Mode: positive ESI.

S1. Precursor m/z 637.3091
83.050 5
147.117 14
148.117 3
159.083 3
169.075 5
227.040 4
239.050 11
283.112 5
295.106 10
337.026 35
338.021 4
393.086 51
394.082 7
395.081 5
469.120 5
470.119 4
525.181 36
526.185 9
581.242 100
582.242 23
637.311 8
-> Best ion formula, uncertain: C33H51O8P2+. Retention time: 6.2 min.
Peak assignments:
- 637.311: C33H51O8P2+ (precursor)
- 581.242: C29H43O8P2+ loss of C4H8
- 525.181: C25H35O8P2+
- 469.120: C21H27O8P2+
- 395.081: C18H21O6P2+
- 393.086: C15H23O8P2+
- 147.117: C11H15+
- 83.050: C5H7O+
Chance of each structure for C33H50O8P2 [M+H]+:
- CC(C)(C)c1ccc(OP2(=O)OCC3(CO2)COP(=O)(Oc2ccc(C(C)(C)C)cc2C(C)(C)C)OC3)c(C(C)(C)C)c1 (47%)
- other (53%)

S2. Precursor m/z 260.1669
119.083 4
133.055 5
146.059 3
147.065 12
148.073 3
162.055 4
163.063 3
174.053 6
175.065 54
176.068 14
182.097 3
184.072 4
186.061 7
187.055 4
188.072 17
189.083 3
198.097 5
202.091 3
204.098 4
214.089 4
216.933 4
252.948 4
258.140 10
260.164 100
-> Best ion formula, uncertain: C16H22NO2+. Retention time: 6.3 min.

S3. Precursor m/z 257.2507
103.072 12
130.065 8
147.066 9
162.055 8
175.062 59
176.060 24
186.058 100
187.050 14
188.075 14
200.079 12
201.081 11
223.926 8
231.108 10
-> Best ion formula, uncertain: C16H33O2+. A better scan would help confirm this. Much of the strong signal is not assigned to this ion. Retention time: 6.4 min.

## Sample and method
Organism or sample type: Pseudomonas aeruginosa
Instrument: microTOF LC
Sample: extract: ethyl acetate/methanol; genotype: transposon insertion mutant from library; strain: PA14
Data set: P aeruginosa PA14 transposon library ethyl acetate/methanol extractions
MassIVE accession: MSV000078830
